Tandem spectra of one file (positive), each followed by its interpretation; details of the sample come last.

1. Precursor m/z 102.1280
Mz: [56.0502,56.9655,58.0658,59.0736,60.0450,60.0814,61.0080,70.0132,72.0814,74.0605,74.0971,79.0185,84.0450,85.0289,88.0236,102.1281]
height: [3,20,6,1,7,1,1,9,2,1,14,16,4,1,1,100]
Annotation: Losses from the precursor: C2H4 to 74.0971. Fragments with one fitting formula: 74.0971 C4H12N+, 72.0814 C4H10N+, 60.0814 C3H10N+, 58.0658 C3H8N+. RT = 2.2 min

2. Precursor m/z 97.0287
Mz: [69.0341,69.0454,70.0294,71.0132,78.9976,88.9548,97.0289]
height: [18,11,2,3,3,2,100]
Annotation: Losses from the precursor: CO to 69.0341. Fragments with one fitting formula: 71.0132 C3H3O2+, 69.0341 C4H5O+. RT = 2.2 min

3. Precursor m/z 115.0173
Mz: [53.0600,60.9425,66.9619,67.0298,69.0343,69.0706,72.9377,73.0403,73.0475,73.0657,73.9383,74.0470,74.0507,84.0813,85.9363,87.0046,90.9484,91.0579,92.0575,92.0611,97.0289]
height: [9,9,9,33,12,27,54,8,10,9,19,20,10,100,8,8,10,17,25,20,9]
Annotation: Unassigned. RT = 2.2 min

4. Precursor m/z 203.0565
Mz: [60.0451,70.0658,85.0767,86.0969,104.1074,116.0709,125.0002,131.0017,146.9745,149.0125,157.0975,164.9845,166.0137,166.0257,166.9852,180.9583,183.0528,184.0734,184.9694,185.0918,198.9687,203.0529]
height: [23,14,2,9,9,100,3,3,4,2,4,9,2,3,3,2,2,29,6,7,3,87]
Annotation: Fragments with one fitting formula: 116.0709 C5H10NO2+, 86.0969 C5H12N+, 60.0451 C2H6NO+. RT = 2.2 min

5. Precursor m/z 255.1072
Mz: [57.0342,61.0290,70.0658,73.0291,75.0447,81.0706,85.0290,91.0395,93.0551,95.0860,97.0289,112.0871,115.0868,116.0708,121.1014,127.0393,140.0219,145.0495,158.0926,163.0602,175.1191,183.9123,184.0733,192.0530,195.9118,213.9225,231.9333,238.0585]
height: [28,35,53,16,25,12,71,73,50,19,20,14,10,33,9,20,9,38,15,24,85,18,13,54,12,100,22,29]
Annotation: Losses from the precursor: C6H10O5 to 93.0551, C6H12O6 to 75.0447. Fragments with one fitting formula: 158.0926 C6H12N3O2+, 127.0393 C6H7O3+, 116.0708 C5H10NO2+, 115.0868 C5H11N2O+, 112.0871 C5H10N3+, 97.0289 C5H5O2+, 95.0860 C7H11+, 93.0551 C3H9O3+, 91.0395 C3H7O3+, 85.0290 C4H5O2+, 81.0706 C6H9+, 75.0447 C3H7O2+, 73.0291 C3H5O2+, 70.0658 C4H8N+, 61.0290 C2H5O2+, 57.0342 C3H5O+. Possible markers: 70.0658 (proline immonium). RT = 2.2 min

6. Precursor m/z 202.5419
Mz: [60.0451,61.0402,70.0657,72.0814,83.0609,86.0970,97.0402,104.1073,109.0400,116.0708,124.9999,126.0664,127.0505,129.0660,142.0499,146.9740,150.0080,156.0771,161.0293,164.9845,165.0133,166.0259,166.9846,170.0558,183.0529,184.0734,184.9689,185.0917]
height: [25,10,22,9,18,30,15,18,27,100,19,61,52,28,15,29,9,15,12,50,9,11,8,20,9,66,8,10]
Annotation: Unknown. RT = 2.2 min

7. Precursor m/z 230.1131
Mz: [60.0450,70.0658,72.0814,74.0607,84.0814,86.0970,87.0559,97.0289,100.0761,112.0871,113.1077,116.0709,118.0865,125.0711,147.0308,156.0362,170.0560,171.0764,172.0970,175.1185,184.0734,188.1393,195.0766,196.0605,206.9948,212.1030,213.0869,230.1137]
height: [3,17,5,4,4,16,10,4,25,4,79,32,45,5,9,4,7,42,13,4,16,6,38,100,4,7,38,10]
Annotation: Ion C9H16N3O4+, likely [M+H]+ of C9H15N3O4; structure open. Likely class: Carboxylic acids and derivatives. (p = 0.99). RT = 2.2 min.
Chance of each structure for C9H15N3O4 [M+H]+: asparagylproline, NC(=O)CC(N)C(=O)N1CCCC1C(=O)O (21%) | other (79%)
Peak formulas, by exact mass: 230.1137 C9H16N3O4+ precursor | 213.0869 C9H13N2O4+ loss of NH3 | 212.1030 C9H14N3O3+ loss of H2O | 195.0766 C9H11N2O3+ loss of H2O + NH3 | 172.0970 C8H14NO3+ loss of CH2N2O | 171.0764 C7H11N2O3+ loss of C2H5NO | 170.0560 C6H8N3O3+ loss of C3H8O | 125.0711 C6H9N2O+ loss of C3H7NO3 | 118.0865 C5H12NO2+ loss of C4H4N2O2 | 116.0709 C5H10NO2+ loss of C4H6N2O2 | 113.1077 C6H13N2+ loss of C3H3NO4 | 112.0871 C5H10N3+ loss of C4H6O4 | 100.0761 C5H10NO+ loss of C4H6N2O3 | 87.0559 C3H7N2O+ loss of C6H9NO3 | 86.0970 C5H12N+ loss of C4H4N2O4 | 72.0814 C4H10N+ loss of C5H6N2O4 | 70.0658 C4H8N+ loss of C5H8N2O4

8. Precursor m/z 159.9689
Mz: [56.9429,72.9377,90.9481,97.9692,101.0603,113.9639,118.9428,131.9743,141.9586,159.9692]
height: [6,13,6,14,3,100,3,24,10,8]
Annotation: Likely inorganic or metal-containing ion. (p = 0.80). RT = 2.2 min

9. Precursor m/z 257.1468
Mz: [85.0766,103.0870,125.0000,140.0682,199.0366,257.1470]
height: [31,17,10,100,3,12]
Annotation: Fragments with one fitting formula: 103.0870 C4H11N2O+, 85.0766 C4H9N2+. RT = 2.2 min

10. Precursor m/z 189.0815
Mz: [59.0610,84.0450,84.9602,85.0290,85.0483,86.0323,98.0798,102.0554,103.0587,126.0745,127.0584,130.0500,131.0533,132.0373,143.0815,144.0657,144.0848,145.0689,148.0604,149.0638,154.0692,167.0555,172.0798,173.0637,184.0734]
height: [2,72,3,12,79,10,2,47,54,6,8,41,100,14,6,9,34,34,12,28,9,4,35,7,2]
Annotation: Fragments with one fitting formula: 84.0450 C4H6NO+. Possible markers: 84.0450 (glutamate or glutamine fragment). RT = 2.2 min

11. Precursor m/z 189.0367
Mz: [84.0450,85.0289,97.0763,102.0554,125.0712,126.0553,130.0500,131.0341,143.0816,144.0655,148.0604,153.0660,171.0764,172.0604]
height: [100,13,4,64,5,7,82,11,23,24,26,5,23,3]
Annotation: Unassigned. RT = 2.2 min

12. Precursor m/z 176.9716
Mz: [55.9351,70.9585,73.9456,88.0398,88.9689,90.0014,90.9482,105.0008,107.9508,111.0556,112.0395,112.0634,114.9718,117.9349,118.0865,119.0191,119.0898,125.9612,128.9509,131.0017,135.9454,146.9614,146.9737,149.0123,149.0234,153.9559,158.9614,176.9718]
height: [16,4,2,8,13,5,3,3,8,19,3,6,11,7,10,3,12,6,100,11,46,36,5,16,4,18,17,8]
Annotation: Likely inorganic or metal-containing ion. (p = 0.80). RT = 2.3 min

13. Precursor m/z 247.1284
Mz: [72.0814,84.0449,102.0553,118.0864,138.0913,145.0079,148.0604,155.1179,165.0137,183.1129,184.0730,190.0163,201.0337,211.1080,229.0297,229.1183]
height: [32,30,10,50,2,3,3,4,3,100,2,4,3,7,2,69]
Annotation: [M+H]+ of C10H18N2O5; a weak lead is H-glu-val-oh, CC(C)C(NC(=O)C(N)CCC(=O)O)C(=O)O or something close to it. (p = 0.52). RT = 2.3 min.
Chance of each structure for C10H18N2O5 [M+H]+: H-glu-val-oh, CC(C)C(NC(=O)C(N)CCC(=O)O)C(=O)O (38%) | gamma-glutamylvaline, CC(C)C(NC(=O)CCC(N)C(=O)O)C(=O)O (4%) | other (58%)
Peak formulas, by exact mass: 229.1183 C10H17N2O4+ loss of H2O | 211.1080 C10H15N2O3+ loss of 2 H2O | 183.1129 C9H15N2O2+ loss of CH2O2 + H2O | 155.1179 C8H15N2O+ loss of C2H4O4 | 118.0864 C5H12NO2+ loss of C5H7NO3 | 102.0553 C4H8NO2+ loss of C6H11NO3 | 84.0449 C4H6NO+ loss of C6H13NO4 | 72.0814 C4H10N+ loss of C6H9NO5

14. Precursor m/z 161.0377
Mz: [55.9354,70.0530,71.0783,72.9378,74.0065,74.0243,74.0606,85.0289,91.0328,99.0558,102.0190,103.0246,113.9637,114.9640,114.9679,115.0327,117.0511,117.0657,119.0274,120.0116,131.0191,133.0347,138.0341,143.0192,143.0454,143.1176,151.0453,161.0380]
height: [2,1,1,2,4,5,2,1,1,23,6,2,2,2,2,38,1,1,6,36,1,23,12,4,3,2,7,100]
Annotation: Losses from the precursor: C2H2O to 119.0274, CH2O2 to 115.0327. Fragments with one fitting formula: 99.0558 C4H7N2O+, 74.0606 C3H8NO+, 74.0243 C2H4NO2+. RT = 2.3 min

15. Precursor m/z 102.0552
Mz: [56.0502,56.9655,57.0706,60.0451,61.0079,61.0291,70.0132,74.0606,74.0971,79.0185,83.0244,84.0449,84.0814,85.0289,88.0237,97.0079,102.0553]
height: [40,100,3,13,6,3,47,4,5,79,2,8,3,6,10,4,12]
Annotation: Best ion formula, uncertain: C4H8NO2+. Some main peaks are unassigned, so the spectrum may be mixed. RT = 2.3 min

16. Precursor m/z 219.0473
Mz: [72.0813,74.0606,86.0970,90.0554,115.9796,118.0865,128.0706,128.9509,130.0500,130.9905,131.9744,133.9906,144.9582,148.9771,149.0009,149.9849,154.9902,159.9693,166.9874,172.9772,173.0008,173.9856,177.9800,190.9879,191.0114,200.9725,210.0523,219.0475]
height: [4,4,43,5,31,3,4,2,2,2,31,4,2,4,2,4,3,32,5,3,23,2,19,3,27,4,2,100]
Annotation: No annotation. RT = 2.3 min

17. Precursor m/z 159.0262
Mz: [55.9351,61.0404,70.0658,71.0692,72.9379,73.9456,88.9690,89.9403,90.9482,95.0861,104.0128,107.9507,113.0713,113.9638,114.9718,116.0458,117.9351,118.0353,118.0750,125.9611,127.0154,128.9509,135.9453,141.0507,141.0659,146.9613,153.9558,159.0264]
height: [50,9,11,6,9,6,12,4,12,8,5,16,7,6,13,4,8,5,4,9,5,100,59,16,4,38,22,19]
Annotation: Likely inorganic or metal-containing ion. (p = 0.80). RT = 2.3 min

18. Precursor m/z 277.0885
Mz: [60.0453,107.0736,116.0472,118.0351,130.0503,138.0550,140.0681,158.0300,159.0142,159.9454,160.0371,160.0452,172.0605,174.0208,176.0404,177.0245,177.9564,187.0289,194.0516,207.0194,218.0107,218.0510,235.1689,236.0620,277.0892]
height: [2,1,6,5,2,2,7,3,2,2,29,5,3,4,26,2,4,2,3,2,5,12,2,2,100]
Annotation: Not annotated. RT = 2.3 min

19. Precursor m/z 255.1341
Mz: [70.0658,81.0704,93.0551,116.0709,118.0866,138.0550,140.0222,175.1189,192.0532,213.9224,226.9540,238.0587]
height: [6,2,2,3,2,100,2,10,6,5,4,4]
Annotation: Best ion formula, uncertain: C12H19N2O4+. (p = 0.58). RT = 2.3 min.
Peak formulas, by exact mass: 138.0550 C7H8NO2+ loss of C5H11NO2 | 70.0658 C4H8N+ loss of C8H11NO4

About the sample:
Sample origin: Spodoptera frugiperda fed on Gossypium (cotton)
Acquired on: Q Exactive
Preparation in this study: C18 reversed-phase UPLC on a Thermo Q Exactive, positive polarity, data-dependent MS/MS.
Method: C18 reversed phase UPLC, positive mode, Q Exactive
Material: larval midgut content
Data set: Massive Cotton pos gutcontent faeces
MassIVE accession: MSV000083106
